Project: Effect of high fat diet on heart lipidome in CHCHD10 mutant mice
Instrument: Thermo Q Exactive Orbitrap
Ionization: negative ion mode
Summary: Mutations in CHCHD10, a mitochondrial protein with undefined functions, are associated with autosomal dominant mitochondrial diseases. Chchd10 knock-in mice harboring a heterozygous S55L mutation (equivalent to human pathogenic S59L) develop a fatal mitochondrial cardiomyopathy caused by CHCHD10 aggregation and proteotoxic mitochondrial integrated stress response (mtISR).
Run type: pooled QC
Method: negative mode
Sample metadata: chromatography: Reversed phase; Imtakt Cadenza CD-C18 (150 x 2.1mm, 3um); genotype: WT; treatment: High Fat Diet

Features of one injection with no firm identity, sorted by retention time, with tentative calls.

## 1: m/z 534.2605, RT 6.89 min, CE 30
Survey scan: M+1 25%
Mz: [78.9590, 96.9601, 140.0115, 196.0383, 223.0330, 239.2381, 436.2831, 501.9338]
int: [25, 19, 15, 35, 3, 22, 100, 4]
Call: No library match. Formula candidates: C21H46NO10P2- (score 0.88, explains 79%). Under C21H46NO10P2-: fragment formulas: 436.2831 C21H43NO6P-, 239.2381 C16H31O-, 196.0383 C5H11NO5P-, 140.0115 C2H7NO4P-, 78.9590 O3P-. Precursor loses H3PO4 to 436.2831.

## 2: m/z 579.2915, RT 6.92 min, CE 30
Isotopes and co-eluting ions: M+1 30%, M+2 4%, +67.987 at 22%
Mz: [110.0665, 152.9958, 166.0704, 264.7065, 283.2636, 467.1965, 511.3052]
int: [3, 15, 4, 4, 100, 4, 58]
annotation: [null, null, null, null, "C18H35O2-", null, "C24H48O9P-"]
Call: Tentatively the lipid LPG 18:0 (C24H49O9P, [M-H+HCOONa]-). This ion alone may not settle the call. (p = 0.55)

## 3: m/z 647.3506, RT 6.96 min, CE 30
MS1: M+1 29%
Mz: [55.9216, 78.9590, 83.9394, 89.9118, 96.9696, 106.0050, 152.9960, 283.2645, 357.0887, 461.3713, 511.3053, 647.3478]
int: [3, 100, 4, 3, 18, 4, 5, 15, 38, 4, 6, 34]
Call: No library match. Formula candidates: C39H52O6P- (score 0.82, explains 76%). Top candidate: [M-H]- of C39H53O6P. Under C39H52O6P-: fragment formulas: 357.0887 C19H18O5P-, 283.2645 C18H35O2-, 152.9960 C3H6O5P-, 96.9696 H2O4P-, 78.9590 O3P-.

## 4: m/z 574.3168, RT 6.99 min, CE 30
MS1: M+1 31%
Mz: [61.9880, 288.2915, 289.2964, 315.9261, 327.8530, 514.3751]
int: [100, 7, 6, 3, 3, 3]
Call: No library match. Formula candidates: C27H48N3O8S- (score 0.12, explains 56%).

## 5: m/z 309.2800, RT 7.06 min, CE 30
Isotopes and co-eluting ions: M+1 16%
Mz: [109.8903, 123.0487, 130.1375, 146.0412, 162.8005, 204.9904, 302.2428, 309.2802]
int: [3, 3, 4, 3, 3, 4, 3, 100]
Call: Ion formula probably C20H37O2-. May be an in-source fragment.

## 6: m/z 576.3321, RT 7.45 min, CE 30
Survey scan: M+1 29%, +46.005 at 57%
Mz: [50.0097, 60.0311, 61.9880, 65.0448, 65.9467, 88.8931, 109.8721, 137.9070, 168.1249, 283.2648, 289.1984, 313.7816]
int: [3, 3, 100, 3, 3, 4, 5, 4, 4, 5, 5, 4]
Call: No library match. Formula candidates: C35H46NO6- (score 0.15, explains 39%).

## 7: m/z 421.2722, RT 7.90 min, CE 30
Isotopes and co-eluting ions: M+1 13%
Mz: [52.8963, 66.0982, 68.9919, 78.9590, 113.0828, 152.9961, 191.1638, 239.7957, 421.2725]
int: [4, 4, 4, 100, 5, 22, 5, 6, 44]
annotation: [null, null, null, "O3P-", null, "C3H6O5P-", null, null, "C21H42O6P- precursor"]
Call: Tentatively the lipid LPA O-18:1 (C21H43O6P, [M-H]-). (p = 0.61)

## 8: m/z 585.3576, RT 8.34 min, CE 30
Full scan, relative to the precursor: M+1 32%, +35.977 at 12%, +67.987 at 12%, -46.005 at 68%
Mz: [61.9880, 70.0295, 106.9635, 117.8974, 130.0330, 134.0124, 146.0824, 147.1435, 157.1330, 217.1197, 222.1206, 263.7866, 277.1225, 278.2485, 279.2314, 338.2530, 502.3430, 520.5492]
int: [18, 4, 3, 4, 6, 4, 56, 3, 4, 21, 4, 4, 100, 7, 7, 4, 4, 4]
annotation: [null, null, null, null, "C5H8NOS-", null, "C6H12NO3-", null, null, "C9H17N2O4-", null, null, null, "C18H32NO-", null, "C20H36NOS-", null, null]
Call: Ion formula probably C30H53N2O7S-. (p = 0.63)

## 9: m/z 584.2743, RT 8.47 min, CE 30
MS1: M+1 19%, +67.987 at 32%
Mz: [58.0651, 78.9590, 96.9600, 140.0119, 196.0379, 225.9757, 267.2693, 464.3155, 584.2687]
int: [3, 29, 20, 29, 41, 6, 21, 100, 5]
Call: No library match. Formula candidates: C25H48NO10P2- (score 0.32, explains 84%).

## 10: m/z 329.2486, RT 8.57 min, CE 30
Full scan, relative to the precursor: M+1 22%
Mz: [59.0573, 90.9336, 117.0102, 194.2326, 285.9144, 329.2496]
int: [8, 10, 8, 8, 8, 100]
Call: Ion formula probably C22H33O2-.

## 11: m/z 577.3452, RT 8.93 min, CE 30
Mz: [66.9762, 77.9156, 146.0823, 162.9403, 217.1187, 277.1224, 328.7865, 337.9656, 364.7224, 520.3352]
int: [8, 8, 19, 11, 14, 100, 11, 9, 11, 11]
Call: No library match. Formula: undetermined.

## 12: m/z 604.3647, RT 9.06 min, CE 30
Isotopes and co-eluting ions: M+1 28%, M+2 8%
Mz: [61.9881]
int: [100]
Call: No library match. Formula candidates: C37H50NO6- (score 0.69, explains 64%).

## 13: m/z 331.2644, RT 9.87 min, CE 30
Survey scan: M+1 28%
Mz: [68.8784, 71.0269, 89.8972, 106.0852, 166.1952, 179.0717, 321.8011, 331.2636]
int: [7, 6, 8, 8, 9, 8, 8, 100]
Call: Ion formula probably C22H35O2-.

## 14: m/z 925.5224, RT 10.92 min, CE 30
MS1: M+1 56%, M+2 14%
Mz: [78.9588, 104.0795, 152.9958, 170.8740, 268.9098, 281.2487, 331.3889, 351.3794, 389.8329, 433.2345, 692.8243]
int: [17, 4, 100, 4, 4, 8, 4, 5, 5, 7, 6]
annotation: ["O3P-", null, "C3H6O5P-", null, "CH3O12P2-", "C18H33O2-", null, null, null, null, null]
Call: Likely formula C45H84O15P2 ([M-H]-, ion C45H83O15P2-). Class: Glycerophospholipids. (p = 0.89).
Ranked candidates for C45H84O15P2 [M-H]-: CCCCCC=CCC=CCCCCCCCC(=O)OCC(O)COP(=O)(O)OCC(O)COP(=O)(O)OCC(O)COC(=O)CCCCCCCCCC=CCCCCCC (30%) | CCCCCC=CCC=CCCCCCCCCCC(=O)OCC(O)COP(=O)(O)OCC(O)COP(=O)(O)OCC(O)COC(=O)CCCCCCCC=CCCCCCC (5%) | not listed (65%)

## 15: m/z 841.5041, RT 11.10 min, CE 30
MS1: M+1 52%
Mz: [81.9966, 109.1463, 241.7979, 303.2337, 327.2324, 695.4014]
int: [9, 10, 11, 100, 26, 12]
annotation: [null, null, null, "C20H31O2-", "C22H31O2-", null]
Call: Ion formula probably C48H74O10P-.

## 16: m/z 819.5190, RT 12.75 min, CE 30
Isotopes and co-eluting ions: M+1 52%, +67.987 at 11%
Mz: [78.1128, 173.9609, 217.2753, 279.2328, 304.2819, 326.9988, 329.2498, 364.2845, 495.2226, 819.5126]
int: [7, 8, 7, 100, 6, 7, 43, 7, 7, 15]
annotation: [null, null, null, "C18H31O2-", null, null, null, null, null, "C46H76O10P- precursor"]
Call: Likely formula C46H77O10P ([M-H]-, ion C46H76O10P-). Class: Glycerophospholipids. (p = 0.88)
